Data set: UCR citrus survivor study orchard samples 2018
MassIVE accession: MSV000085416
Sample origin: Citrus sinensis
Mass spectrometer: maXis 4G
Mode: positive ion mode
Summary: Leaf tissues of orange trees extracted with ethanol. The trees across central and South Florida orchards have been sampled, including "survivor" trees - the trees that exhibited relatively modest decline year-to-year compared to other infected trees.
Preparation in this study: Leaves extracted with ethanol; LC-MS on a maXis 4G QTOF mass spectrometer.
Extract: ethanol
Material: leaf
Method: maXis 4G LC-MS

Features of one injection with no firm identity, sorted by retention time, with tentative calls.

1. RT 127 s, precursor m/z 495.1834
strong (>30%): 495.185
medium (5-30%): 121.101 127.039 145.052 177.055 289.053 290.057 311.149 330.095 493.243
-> Composition C22H32NaO11+; not identified further. This scan alone may not settle the call.

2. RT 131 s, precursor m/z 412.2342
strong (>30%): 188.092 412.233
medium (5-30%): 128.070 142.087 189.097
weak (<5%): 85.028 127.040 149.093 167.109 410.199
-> Tentative composition C21H34NO7+. This scan alone may not settle the call.
Peak formulas, by exact mass: m/z 128.070 C6H10NO2+; m/z 188.092 C8H14NO4+; m/z 412.233 precursor
Candidates for C21H33NO7 [M+H]+, with the chance of each: 10% C=C(CC(=O)OCCCCCCCC)C(=O)OC(C)C(=O)N1CCCC1C(=O)O; 3% C=C(CC(=O)OCCCCCCCC)C(=O)OC(C)C(=O)OC(=O)C1CCCN1; 87% other

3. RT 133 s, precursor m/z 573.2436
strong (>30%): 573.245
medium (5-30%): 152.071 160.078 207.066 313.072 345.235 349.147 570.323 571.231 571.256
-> Tentative composition C29H37N2O10+. This scan alone may not settle the call.
Peak formulas, by exact mass: m/z 152.071 C8H10NO2+; m/z 207.066 C11H11O4+; m/z 313.072 C17H13O6+; m/z 573.245 precursor

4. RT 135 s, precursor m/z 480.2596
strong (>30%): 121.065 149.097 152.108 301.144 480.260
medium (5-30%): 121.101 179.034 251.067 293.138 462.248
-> C25H38NO8+; most likely C25H37NO8 as [M+H]+. No structure assigned. This scan alone may not settle the call.
Peak formulas, by exact mass: m/z 121.065 C8H9O+; m/z 121.101 C9H13+; m/z 179.034 C9H7O4+; m/z 293.138 C16H21O5+; m/z 301.144 C18H21O4+; m/z 462.248 C25H36NO7+ loss of H2O; m/z 480.260 precursor

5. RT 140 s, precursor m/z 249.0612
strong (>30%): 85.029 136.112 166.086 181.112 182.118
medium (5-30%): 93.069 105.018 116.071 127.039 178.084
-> By mass alone: 127.039 C6H7O3+, 105.018 C3H5O4+, 93.069 C7H9+.

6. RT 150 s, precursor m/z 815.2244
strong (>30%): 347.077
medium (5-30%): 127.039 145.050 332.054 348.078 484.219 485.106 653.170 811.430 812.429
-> Tentatively COc1cc(-c2oc3c(OC)c(O)cc(O)c3c(=O)c2OC2OC(COC(=O)CC(C)(O)CC(=O)OC3OC(CO)C(O)C(O)C3O)C(O)C(O)C2O)ccc1O or a related isomer (C35H42O22, [M+H]+).
Peak formulas, by exact mass: m/z 127.039 C6H7O3+; m/z 145.050 C6H9O4+; m/z 332.054 C16H12O8+•; m/z 347.077 C17H15O8+; m/z 653.170 C29H33O17+

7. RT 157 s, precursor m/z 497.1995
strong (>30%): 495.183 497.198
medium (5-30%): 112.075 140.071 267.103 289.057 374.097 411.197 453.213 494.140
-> Tentative composition C22H34NaO11+. This scan alone may not settle the call.

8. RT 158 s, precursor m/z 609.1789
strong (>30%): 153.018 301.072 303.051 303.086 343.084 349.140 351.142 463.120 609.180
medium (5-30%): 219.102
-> Precursor loses C6H10O4 to 463.120.
